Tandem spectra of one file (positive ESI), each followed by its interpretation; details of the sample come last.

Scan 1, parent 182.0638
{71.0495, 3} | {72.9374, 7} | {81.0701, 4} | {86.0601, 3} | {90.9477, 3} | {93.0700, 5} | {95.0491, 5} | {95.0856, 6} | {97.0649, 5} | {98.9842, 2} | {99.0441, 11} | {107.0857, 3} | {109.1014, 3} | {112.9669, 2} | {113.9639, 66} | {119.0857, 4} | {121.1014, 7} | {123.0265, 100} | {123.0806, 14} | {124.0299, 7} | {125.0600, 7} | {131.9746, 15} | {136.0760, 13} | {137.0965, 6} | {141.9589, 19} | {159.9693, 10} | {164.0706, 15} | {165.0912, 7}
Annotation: By mass alone: 136.0760 C8H10NO+, 123.0806 C8H11O+, 95.0856 C7H11+. Retention time: 3.0 min.

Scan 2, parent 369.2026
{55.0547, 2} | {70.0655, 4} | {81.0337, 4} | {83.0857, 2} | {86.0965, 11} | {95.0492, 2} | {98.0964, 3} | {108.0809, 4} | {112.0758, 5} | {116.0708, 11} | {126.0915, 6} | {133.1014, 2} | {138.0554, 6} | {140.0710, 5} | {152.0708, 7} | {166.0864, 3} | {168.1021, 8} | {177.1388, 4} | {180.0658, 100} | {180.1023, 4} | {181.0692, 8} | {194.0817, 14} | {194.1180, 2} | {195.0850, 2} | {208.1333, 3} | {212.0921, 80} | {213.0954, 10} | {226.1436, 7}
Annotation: Ion formula probably C18H29N2O6+. Confidence 0.51. Retention time: 3.2 min.
Peaks:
  86.0965 C5H12N+
  112.0758 C6H10NO+
  116.0708 C5H10NO2+
  126.0915 C7H12NO+
  138.0554 C7H8NO2+
  140.0710 C7H10NO2+
  152.0708 C8H10NO2+
  168.1021 C9H14NO2+
  180.0658 C9H10NO3+ loss of C9H19NO3
  180.1023 C10H14NO2+ loss of C8H15NO4
  194.0817 C10H12NO3+ loss of C8H17NO3
  212.0921 C10H14NO4+ loss of C8H15NO2
  226.1436 C12H20NO3+ loss of C6H9NO3

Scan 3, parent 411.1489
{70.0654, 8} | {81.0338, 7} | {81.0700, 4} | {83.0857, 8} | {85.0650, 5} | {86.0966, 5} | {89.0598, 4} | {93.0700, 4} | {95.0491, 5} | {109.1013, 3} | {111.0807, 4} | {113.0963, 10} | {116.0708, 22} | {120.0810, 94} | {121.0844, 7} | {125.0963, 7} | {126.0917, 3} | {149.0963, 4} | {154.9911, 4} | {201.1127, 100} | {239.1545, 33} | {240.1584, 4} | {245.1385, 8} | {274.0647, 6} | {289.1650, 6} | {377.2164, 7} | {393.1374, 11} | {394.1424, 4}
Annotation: Losses from the precursor: H2O to 393.1374. By mass alone: 125.0963 C8H13O+, 120.0810 C8H10N+, 116.0708 C5H10NO2+, 113.0963 C7H13O+, 83.0857 C6H11+, 81.0338 C5H5O+, 70.0654 C4H8N+. Retention time: 3.2 min.

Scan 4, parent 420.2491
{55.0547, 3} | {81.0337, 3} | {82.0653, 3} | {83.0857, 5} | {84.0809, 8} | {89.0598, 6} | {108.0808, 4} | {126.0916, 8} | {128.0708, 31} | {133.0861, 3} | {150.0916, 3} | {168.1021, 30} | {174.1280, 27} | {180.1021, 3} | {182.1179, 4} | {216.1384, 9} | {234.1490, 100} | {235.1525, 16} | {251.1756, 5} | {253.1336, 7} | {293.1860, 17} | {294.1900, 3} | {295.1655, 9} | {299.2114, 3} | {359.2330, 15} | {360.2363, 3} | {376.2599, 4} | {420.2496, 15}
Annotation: Ion formula probably C22H34N3O5+. Confidence 0.76. Retention time: 3.2 min.
Peaks:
  83.0857 C6H11+
  84.0809 C5H10N+
  108.0808 C7H10N+
  126.0916 C7H12NO+
  128.0708 C6H10NO2+
  168.1021 C9H14NO2+
  174.1280 C12H16N+
  216.1384 C14H18NO+
  234.1490 C14H20NO2+ loss of C8H14N2O3
  251.1756 C14H23N2O2+ loss of C8H11NO3
  293.1860 C16H25N2O3+ loss of C6H9NO2
  295.1655 C15H23N2O4+ loss of C7H11NO
  359.2330 C21H31N2O3+ loss of CH3NO2
  420.2496 C22H34N3O5+ (precursor)

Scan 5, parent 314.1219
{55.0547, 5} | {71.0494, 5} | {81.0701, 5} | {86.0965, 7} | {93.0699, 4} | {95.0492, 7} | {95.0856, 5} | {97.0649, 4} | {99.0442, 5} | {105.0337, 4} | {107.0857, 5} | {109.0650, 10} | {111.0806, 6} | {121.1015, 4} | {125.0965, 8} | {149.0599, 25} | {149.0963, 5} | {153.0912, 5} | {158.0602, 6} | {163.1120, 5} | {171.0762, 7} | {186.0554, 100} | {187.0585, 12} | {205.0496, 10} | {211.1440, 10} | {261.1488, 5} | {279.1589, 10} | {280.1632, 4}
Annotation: By mass alone: 171.0762 C7H11N2O3+, 125.0965 C8H13O+, 111.0806 C7H11O+, 109.0650 C7H9O+, 95.0492 C6H7O+, 86.0965 C5H12N+, 81.0701 C6H9+. Formula candidates: C18H20NO2S+, score 0.08. Retention time: 3.3 min.

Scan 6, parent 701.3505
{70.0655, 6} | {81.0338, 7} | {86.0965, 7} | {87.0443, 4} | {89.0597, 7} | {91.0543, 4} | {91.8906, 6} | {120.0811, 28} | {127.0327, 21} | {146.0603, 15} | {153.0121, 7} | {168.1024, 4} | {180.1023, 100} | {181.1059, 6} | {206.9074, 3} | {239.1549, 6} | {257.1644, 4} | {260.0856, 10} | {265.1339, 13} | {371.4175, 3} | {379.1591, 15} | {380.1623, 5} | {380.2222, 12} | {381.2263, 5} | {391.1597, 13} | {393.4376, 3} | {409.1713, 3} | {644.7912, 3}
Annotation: By mass alone: 120.0811 C8H10N+, 89.0597 C4H9O2+, 86.0965 C5H12N+, 81.0338 C5H5O+, 70.0655 C4H8N+. Retention time: 3.4 min.

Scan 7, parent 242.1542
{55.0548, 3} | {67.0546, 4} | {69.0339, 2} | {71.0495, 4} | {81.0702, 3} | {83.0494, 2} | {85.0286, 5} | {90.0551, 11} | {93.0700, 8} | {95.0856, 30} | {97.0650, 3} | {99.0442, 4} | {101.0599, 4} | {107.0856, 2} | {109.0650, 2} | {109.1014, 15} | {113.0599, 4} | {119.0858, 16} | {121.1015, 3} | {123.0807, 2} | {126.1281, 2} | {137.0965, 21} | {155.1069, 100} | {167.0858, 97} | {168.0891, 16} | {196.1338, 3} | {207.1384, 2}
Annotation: Ion formula C16H20NO+; adduct and structure open. Likely class: Benzene and substituted derivatives. Confidence 0.97. Retention time: 3.4 min.
Peaks:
  93.0700 C7H9+ loss of C9H11NO
  95.0856 C7H11+ loss of C9H9NO
  109.1014 C8H13+ loss of C8H7NO
  119.0858 C9H11+ loss of C7H9NO
  137.0965 C9H13O+ loss of C7H7N
  167.0858 C13H11+ loss of C3H9NO

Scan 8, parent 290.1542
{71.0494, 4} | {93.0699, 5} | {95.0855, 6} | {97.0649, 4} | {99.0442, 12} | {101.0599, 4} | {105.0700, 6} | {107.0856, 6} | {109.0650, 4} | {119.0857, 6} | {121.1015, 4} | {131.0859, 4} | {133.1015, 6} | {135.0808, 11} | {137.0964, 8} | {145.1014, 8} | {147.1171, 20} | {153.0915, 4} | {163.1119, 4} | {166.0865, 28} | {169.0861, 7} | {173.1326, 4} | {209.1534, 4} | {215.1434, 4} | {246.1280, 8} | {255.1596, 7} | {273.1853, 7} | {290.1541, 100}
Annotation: By mass alone: 145.1014 C11H13+, 137.0964 C9H13O+, 131.0859 C10H11+, 121.1015 C9H13+, 119.0857 C9H11+, 109.0650 C7H9O+, 107.0856 C8H11+, 105.0700 C8H9+, 101.0599 C5H9O2+, 99.0442 C5H7O2+, 97.0649 C6H9O+, 95.0855 C7H11+, 93.0699 C7H9+, 71.0494 C4H7O+. Retention time: 3.4 min.

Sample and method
Sample origin: Homo sapiens
Acquired on: Q Exactive
Study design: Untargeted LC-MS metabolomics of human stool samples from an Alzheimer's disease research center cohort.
Run details: material: stool
Dataset: U19 Stanford ADRC Samples
Tags: metabolomics, stool samples
Accession: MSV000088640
